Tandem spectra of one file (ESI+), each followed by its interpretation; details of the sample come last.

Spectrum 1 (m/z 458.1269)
458.1271 100 <precursor> / 440.1163 77 <C17H23NNaO11+ loss of H2O> / 398.1063 28 <C15H21NNaO10+ loss of C2H4O2> / 380.0952 47 <C15H19NNaO9+ loss of C2H6O3> / 338.0847 4 <C13H17NNaO8+> / 337.0876 13 / 336.1057 15 <C14H19NNaO7+> / 320.0745 6 <C13H15NNaO7+> / 277.0691 6 <C12H14NaO6+> / 276.0854 8 <C12H15NNaO5+> / 136.0755 6 <C8H10NO+> / 134.0603 8 <C8H8NO+> / 129.1022 15 / 120.0808 8 <C8H10N+> / 110.0713 16 / 86.0964 44 <C5H12N+> / 84.0809 26 <C5H10N+> / 84.0444 12 <C4H6NO+> / 72.0809 21 <C4H10N+> / 70.0652 39 <C4H8N+> / 60.0446 7 <C2H6NO+> / 56.0497 3 <C3H6N+>
C17H25NNaO12+; most likely C17H25NO12 as [M+Na]+. No structure assigned. This ion alone may not settle the call. Elutes at 2.4 min.

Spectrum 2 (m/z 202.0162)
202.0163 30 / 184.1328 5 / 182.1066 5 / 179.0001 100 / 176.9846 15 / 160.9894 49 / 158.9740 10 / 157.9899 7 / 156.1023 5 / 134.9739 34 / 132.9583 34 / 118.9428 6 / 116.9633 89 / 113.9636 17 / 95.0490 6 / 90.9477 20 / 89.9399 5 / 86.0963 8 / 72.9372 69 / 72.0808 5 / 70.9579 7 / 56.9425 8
Reads as inorganic or metal-containing ion. Elutes at 2.6 min.

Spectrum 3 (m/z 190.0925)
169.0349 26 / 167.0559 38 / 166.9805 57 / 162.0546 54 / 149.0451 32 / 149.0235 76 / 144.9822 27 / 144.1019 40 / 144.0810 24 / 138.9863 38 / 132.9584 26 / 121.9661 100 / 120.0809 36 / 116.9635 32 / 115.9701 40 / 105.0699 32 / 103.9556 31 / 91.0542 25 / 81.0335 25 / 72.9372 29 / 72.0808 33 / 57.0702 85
Not annotated. Elutes at 2.5 min.

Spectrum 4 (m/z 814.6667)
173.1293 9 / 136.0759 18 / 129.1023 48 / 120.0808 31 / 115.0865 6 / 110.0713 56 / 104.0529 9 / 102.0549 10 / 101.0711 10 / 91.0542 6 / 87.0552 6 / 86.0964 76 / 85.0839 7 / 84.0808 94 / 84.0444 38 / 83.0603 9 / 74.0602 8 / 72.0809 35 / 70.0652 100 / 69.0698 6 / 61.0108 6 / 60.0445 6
Fragments with one fitting formula: 136.0759 C8H10NO+, 129.1023 C6H13N2O+, 120.0808 C8H10N+, 115.0865 C5H11N2O+, 110.0713 C5H8N3+, 102.0549 C4H8NO2+, 101.0711 C4H9N2O+, 91.0542 C7H7+, 87.0552 C3H7N2O+, 86.0964 C5H12N+, 84.0808 C5H10N+, 84.0444 C4H6NO+, 83.0603 C4H7N2+, 74.0602 C3H8NO+, 72.0809 C4H10N+, 70.0652 C4H8N+, 69.0698 C5H9+, 60.0445 C2H6NO+. Elutes at 2.6 min.

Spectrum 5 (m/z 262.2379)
262.2377 100 <precursor> / 245.0937 4 / 217.1351 3 / 217.0940 3 / 214.2163 34 <C13H28NO+ loss of CH4O2> / 213.7644 4 / 203.1262 4 / 202.8488 3 / 146.0967 4 / 120.0806 5 / 118.0866 4 <C5H12NO2+> / 113.0599 4 <C6H9O2+> / 107.0501 4 / 105.0694 4 <C8H9+> / 88.0758 24 <C4H10NO+> / 86.0965 3 <C5H12N+> / 84.0351 4 / 74.0601 16 <C3H8NO+> / 70.9444 6 / 70.0652 13 <C4H8N+> / 57.0701 4 <C4H9+> / 56.0498 6 <C3H6N+>
Tentative composition C14H32NO3+. Elutes at 2.7 min.

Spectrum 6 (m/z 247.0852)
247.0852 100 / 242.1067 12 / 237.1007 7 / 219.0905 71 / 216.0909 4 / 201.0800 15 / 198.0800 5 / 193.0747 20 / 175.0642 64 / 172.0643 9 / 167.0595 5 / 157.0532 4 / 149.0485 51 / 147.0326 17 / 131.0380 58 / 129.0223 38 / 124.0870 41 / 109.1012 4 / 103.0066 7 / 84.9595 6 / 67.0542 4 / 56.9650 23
Reads as calcium adduct ion (CaC9H19O5+). Elutes at 2.5 min.

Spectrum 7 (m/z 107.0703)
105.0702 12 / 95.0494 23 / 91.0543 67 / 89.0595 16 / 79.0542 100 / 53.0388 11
Composition C4H11O3+; not identified further. This scan alone may not settle the call. Elutes at 2.7 min.

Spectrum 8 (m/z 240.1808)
222.1488 8 / 216.9632 8 / 195.1258 42 / 194.1548 6 / 194.1174 6 / 170.9761 6 / 129.1024 33 / 129.0658 32 / 127.0499 9 / 126.1276 8 / 98.0599 7 / 97.0646 11 <C6H9O+> / 89.0598 27 <C4H9O2+> / 86.0964 6 / 84.0809 31 / 84.0444 100 / 81.0699 6 <C6H9+> / 73.0283 9 <C3H5O2+> / 72.0807 10 / 72.0443 6 / 70.0652 18 / 55.0545 9 <C4H7+>
Tentative composition C10H26NO5+. This spectrum alone may not be enough to confirm it. Elutes at 2.4 min.

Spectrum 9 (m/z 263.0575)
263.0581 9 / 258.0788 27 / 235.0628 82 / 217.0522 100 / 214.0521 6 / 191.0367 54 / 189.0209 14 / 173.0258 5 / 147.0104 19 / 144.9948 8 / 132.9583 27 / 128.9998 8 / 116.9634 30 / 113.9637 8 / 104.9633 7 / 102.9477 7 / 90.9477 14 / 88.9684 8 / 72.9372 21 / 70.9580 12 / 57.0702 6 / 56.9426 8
Reads as iron adduct ion (FeC9H19O5+). Elutes at 2.5 min.

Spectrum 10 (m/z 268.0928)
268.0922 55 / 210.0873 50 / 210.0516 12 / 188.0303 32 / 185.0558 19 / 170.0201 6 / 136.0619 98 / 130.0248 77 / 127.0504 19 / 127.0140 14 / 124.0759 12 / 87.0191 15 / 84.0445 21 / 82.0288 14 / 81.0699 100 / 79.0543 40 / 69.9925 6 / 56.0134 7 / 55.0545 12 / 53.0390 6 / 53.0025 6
Fragments with one fitting formula: 136.0619 C5H6N5+, 127.0504 C5H7N2O2+, 124.0759 C7H10NO+, 84.0445 C4H6NO+, 82.0288 C4H4NO+, 81.0699 C6H9+, 79.0543 C6H7+, 56.0134 C2H2NO+, 55.0545 C4H7+, 53.0390 C4H5+. Elutes at 2.7 min.

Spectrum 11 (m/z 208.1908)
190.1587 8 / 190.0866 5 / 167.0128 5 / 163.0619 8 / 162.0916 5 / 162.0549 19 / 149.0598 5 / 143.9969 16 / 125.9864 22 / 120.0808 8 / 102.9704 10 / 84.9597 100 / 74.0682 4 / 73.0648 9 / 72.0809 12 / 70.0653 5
Tentative composition C10H26NO3+. This spectrum alone may not be enough to confirm it. Some main peaks are unassigned, so the spectrum may be mixed. Elutes at 2.5 min.

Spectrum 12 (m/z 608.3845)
591.3582 10 <C26H55O14+ loss of NH3> / 177.1128 24 <C8H17O4+> / 159.0917 4 / 136.0758 9 / 133.0861 58 <C6H13O3+> / 129.1023 37 / 120.0808 29 / 110.0713 36 / 102.0550 10 / 89.0597 100 <C4H9O2+> / 87.0441 16 <C4H7O2+> / 86.0964 65 / 84.0808 55 / 84.0445 28 / 74.0600 4 / 72.0809 38 / 70.0652 83 / 60.0447 10 / 56.0497 11
Tentative composition C26H58NO14+. Elutes at 2.5 min.

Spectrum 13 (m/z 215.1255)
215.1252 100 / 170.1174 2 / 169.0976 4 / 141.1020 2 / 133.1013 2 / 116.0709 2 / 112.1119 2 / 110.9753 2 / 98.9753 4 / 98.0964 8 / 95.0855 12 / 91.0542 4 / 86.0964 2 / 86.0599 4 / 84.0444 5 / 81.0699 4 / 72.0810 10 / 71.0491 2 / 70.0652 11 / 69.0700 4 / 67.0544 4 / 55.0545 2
Fragments with one fitting formula: 170.1174 C9H16NO2+, 169.0976 C8H13N2O2+, 141.1020 C7H13N2O+, 112.1119 C7H14N+, 98.0964 C6H12N+, 86.0964 C5H12N+, 72.0810 C4H10N+, 70.0652 C4H8N+. Elutes at 2.4 min.

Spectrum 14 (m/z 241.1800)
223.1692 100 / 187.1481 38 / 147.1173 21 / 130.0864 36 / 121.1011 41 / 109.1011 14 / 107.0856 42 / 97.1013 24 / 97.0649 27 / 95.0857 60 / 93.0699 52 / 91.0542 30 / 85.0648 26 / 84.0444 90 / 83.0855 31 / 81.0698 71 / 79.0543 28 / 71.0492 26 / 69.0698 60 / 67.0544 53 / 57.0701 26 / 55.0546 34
Neutral losses: H2O to 223.1692, 3 H2O to 187.1481. Fragments with one fitting formula: 121.1011 C9H13+, 109.1011 C8H13+, 107.0856 C8H11+, 97.1013 C7H13+, 97.0649 C6H9O+, 95.0857 C7H11+, 93.0699 C7H9+, 85.0648 C5H9O+, 83.0855 C6H11+, 81.0698 C6H9+, 79.0543 C6H7+, 71.0492 C4H7O+, 69.0698 C5H9+, 67.0544 C5H7+, 57.0701 C4H9+, 55.0546 C4H7+. Elutes at 2.7 min.

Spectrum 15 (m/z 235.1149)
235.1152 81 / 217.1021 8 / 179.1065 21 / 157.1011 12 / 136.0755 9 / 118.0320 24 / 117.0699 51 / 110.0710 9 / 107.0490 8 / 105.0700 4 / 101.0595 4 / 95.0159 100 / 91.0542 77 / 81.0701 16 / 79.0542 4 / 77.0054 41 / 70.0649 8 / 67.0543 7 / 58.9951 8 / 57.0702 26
Fragments with one fitting formula: 157.1011 C12H13+, 136.0755 C8H10NO+, 117.0699 C9H9+, 110.0710 C5H8N3+, 107.0490 C7H7O+, 91.0542 C7H7+, 81.0701 C6H9+, 70.0649 C4H8N+, 67.0543 C5H7+, 57.0702 C4H9+. Elutes at 2.7 min.

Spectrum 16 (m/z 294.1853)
294.1842 49 <precursor> / 276.1370 13 / 271.1310 9 / 233.1323 73 <C18H17+ loss of C2H7NO> / 218.1092 7 / 203.0914 7 / 198.0177 8 / 191.0859 25 <C15H11+> / 180.0070 7 / 175.0015 100 / 157.0497 50 / 156.9910 37 / 133.0493 8 / 117.0701 32 <C9H9+> / 105.0701 48 <C8H9+> / 95.0854 7 <C7H11+> / 91.0543 51 <C7H7+> / 86.0966 13 <C5H12N+> / 84.0809 10 <C5H10N+> / 84.0445 8 <C4H6NO+> / 70.0653 10 <C4H8N+> / 58.0653 11 <C3H8N+>
Composition C20H24NO+; not identified further. Class: Dibenzocycloheptenes. Elutes at 2.7 min.

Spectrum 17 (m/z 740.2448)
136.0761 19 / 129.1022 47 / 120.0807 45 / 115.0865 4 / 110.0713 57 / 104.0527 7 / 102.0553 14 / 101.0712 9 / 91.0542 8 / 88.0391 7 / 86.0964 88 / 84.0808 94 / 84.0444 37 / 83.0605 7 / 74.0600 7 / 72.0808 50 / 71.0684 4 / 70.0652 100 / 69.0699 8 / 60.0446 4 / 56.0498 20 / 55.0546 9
Fragments with one fitting formula: 136.0761 C8H10NO+, 129.1022 C6H13N2O+, 120.0807 C8H10N+, 110.0713 C5H8N3+, 102.0553 C4H8NO2+, 101.0712 C4H9N2O+, 91.0542 C7H7+, 88.0391 C3H6NO2+, 86.0964 C5H12N+, 84.0808 C5H10N+, 84.0444 C4H6NO+, 83.0605 C4H7N2+, 74.0600 C3H8NO+, 72.0808 C4H10N+, 70.0652 C4H8N+, 69.0699 C5H9+, 56.0498 C3H6N+, 55.0546 C4H7+. Ranked ion formulas (unconfirmed): C39H38N3O12+ (score 0.16, explains 95%). Elutes at 2.6 min.

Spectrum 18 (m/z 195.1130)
195.1135 100 <precursor> / 177.1028 5 <C10H13N2O+ loss of H2O> / 167.1177 7 <C9H15N2O+ loss of CO> / 153.0658 4 <C7H9N2O2+ loss of C3H6> / 151.0616 6 / 150.0915 5 <C9H12NO+ loss of CH3NO> / 149.1075 7 <C9H13N2+ loss of CH2O2> / 139.0869 4 <C7H11N2O+ loss of C3H4O> / 138.0663 8 / 136.0477 8 / 135.0440 6 <C8H7O2+ loss of C2H8N2> / 133.0859 10 / 125.0709 9 <C6H9N2O+ loss of C4H6O> / 109.9588 10 / 107.0856 5 <C8H11+ loss of C2H4N2O2> / 98.0601 21 <C5H8NO+ loss of C5H7NO> / 93.0699 6 <C7H9+> / 89.0597 44 / 81.0699 6 <C6H9+> / 79.0542 5 <C6H7+> / 70.0652 58 <C4H8N+> / 55.0545 4 <C4H7+>
C10H15N2O2+; most likely C10H14N2O2 as [M+H]+. No structure assigned. Elutes at 2.5 min.
Structure candidates for C10H14N2O2 [M+H]+, most likely first: O=C1C2CCCN2C(=O)C2CCCN12 0.44; C=CCC1NC(=O)C2CCCN2C1=O 0.08; 3,6-di(propylidene)piperazine-2,5-dione, CCC=c1[nH]c(=O)c(=CCC)[nH]c1=O 0.05; not listed 0.43

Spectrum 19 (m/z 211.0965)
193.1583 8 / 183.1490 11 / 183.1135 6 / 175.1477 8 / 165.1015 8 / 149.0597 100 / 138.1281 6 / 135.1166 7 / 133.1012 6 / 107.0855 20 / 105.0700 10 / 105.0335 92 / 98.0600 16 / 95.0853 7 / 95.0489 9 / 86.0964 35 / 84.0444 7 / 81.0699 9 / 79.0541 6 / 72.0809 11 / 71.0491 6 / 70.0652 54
Fragments with one fitting formula: 135.1166 C10H15+, 133.1012 C10H13+, 107.0855 C8H11+, 105.0700 C8H9+, 95.0853 C7H11+, 95.0489 C6H7O+, 81.0699 C6H9+, 79.0541 C6H7+, 72.0809 C4H10N+, 71.0491 C4H7O+, 70.0652 C4H8N+. Elutes at 2.6 min.

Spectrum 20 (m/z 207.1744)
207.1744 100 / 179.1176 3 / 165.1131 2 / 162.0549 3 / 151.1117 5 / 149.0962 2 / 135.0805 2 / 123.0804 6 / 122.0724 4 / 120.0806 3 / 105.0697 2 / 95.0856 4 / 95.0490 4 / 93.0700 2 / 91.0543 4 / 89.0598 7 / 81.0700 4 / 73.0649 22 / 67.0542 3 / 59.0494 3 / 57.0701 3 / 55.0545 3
Neutral losses: C4H8 to 151.1117. Fragments with one fitting formula: 151.1117 C10H15O+, 149.0962 C10H13O+, 135.0805 C9H11O+, 123.0804 C8H11O+, 105.0697 C8H9+, 95.0856 C7H11+, 95.0490 C6H7O+, 93.0700 C7H9+, 91.0543 C7H7+, 81.0700 C6H9+, 73.0649 C4H9O+, 67.0542 C5H7+, 59.0494 C3H7O+, 57.0701 C4H9+, 55.0545 C4H7+. Elutes at 2.7 min.

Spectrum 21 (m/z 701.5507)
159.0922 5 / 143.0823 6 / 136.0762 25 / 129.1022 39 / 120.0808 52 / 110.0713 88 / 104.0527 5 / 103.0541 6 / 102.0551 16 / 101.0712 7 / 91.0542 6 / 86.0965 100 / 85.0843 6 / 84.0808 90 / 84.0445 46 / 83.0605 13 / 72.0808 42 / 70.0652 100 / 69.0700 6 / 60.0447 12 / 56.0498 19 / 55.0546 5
Fragments with one fitting formula: 136.0762 C8H10NO+, 129.1022 C6H13N2O+, 120.0808 C8H10N+, 110.0713 C5H8N3+, 103.0541 C8H7+, 102.0551 C4H8NO2+, 101.0712 C4H9N2O+, 91.0542 C7H7+, 86.0965 C5H12N+, 84.0808 C5H10N+, 84.0445 C4H6NO+, 83.0605 C4H7N2+, 72.0808 C4H10N+, 70.0652 C4H8N+, 69.0700 C5H9+, 60.0447 C2H6NO+, 56.0498 C3H6N+. Elutes at 2.7 min.

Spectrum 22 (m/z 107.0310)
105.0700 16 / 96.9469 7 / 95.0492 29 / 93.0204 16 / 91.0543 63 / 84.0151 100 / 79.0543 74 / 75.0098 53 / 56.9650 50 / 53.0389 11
No annotation. Elutes at 2.5 min.

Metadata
MS platform: Q Exactive
Run type: blank
Method: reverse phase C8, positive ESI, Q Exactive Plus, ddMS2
Title: Mice GIMap Large-Intestine Positive
Accession: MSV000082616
